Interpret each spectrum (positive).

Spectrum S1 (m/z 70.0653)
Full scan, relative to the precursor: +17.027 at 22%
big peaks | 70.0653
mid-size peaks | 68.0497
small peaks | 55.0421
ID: Ion formula C4H8N+; adduct and structure open. Eluted at 455 s. CE 30.

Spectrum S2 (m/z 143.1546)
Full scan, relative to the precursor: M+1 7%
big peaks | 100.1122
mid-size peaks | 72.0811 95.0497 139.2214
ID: Ion formula C8H19N2+; adduct and structure open. Confidence 0.99. Eluted at 456 s. CE 30.
Peaks: m/z 100.1122 C6H14N+ loss of C2H5N; m/z 72.0811 C4H10N+ loss of C4H9N

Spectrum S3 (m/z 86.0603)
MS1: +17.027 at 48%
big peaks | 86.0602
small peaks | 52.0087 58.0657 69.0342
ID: Ion C4H8NO+, likely [M+H]+ of C4H7NO; structure open. Confidence 0.74. Eluted at 457 s. CE 30.
Peaks: m/z 86.0602 precursor; m/z 69.0342 C4H5O+ loss of NH3; m/z 58.0657 C3H8N+ loss of CO
Chance of each structure: 0.12 gamma-Aminobutyric acid, NCCCC(=O)O as [M+H-H2O]+; 0.05 2-Pyrrolidinone, OC1=NCCC1 as [M+H]+; 0.83 not listed

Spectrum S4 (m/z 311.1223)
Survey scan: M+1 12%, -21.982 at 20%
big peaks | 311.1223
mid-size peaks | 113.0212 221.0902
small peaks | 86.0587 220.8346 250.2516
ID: Best ion formula, uncertain: C12H20N2NaO6+. Confidence 0.79. Eluted at 457 s. CE 30.
Peaks: m/z 311.1223 precursor; m/z 221.0902 C9H14N2NaO3+ loss of C3H6O3; m/z 113.0212 C3H6NaO3+ loss of C9H14N2O3

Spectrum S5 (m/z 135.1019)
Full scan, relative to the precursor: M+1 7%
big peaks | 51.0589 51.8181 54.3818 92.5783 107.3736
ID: Ion formula C6H15O3+; adduct and structure open. This scan alone may not settle the call. Much of the strong signal is not assigned to this ion. Eluted at 457 s. CE 30.

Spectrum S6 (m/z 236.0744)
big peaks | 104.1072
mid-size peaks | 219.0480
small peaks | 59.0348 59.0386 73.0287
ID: Best ion formula, uncertain: C12H14NO2S+. This scan alone may not settle the call. The spectrum may be mixed. Eluted at 458 s. CE 30.

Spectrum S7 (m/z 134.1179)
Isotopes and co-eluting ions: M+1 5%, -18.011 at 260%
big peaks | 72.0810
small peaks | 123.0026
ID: Ion formula C6H16NO2+; adduct and structure open. This scan alone may not settle the call. Confidence 0.97. Eluted at 458 s. CE 30.
Peaks: m/z 72.0810 C4H10N+ loss of C2H6O2

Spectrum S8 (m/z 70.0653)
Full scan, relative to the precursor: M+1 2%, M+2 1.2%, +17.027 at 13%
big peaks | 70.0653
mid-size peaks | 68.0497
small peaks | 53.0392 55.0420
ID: Ion formula C4H8N+; adduct and structure open. Possibly formed in the source. Eluted at 458 s. CE 30.

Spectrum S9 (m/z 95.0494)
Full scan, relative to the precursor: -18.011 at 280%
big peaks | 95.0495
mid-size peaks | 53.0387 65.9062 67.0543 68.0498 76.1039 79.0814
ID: Ion formula C6H7O+; adduct and structure open. This scan alone may not settle the call. Eluted at 460 s. CE 30.

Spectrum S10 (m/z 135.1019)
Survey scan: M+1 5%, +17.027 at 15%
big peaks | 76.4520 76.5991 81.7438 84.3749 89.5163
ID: Best ion formula, uncertain: C6H15O3+. This scan alone may not settle the call. Much of the strong signal is not assigned to this ion. Eluted at 461 s. CE 30.

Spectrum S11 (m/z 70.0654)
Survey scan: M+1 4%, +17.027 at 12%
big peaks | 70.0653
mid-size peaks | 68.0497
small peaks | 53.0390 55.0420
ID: Ion formula C4H8N+; adduct and structure open. Possibly formed in the source. Eluted at 462 s. CE 30.

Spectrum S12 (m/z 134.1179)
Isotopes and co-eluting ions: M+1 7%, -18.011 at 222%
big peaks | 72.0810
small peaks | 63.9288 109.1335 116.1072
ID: Ion C6H16NO2+, likely [M+H]+ of C6H15NO2; structure open. Confidence 0.84. Eluted at 462 s. CE 30.
Peaks: m/z 72.0810 C4H10N+ loss of C2H6O2

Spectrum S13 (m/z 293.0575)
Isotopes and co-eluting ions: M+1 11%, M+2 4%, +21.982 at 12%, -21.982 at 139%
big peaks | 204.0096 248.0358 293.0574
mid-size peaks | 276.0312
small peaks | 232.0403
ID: Likely 3-(Cystein-S-yl)paracetamol, CC(=O)Nc1ccc(O)c(SCC(N)C(=O)O)c1 (C11H14N2O4S, [M+Na]+). Confidence 0.75. Eluted at 462 s. CE 30.
Peaks: m/z 293.0574 precursor; m/z 276.0312 C11H11NNaO4S+ loss of NH3; m/z 248.0358 C10H11NNaO3S+ loss of CH3NO; m/z 204.0096 C8H7NNaO2S+ loss of C3H7NO2
Chance of each structure for C11H14N2O4S [M+Na]+: 0.75 3-(Cystein-S-yl)paracetamol, CC(=O)Nc1ccc(O)c(SCC(N)C(=O)O)c1; 0.25 not listed

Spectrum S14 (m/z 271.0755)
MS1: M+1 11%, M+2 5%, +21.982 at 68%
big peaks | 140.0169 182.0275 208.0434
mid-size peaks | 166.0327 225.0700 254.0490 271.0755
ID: Likely 3-(Cystein-S-yl)paracetamol, CC(=O)Nc1ccc(O)c(SCC(N)C(=O)O)c1 (C11H14N2O4S, [M+H]+). Likely class: Carboxylic acids and derivatives. Confidence 0.74. Eluted at 463 s. CE 30.
Peaks: m/z 271.0755 precursor; m/z 254.0490 C11H12NO4S+ loss of NH3; m/z 225.0700 C10H13N2O2S+ loss of CH2O2; m/z 208.0434 C10H10NO2S+ loss of CH5NO2; m/z 182.0275 C8H8NO2S+ from *Sc1cc(NC(C)=O)ccc1O; m/z 166.0327 C8H8NOS+ loss of C3H7NO3; m/z 140.0169 C6H6NOS+ loss of C5H9NO3
Chance of each structure for C11H14N2O4S [M+H]+: 0.74 3-(Cystein-S-yl)paracetamol, CC(=O)Nc1ccc(O)c(SCC(N)C(=O)O)c1; 0.04 CC(=O)Nc1ccc(O)cc1SCC(N)C(=O)O; 0.22 not listed

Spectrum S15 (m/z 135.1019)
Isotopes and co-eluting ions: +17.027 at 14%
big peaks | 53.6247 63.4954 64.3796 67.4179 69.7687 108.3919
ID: Best ion formula, uncertain: C6H15O3+. This scan alone may not settle the call. Much of the strong signal is not assigned to this ion. Eluted at 464 s. CE 30.

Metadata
Sample origin: Homo sapiens
Acquired on: Thermo Q Exactive Plus Orbitrap
Method: HILIC, positive mode
Time: time point 15
Material: jejunum lumen supernatant
Sample metadata: factor: Time point 15
Study: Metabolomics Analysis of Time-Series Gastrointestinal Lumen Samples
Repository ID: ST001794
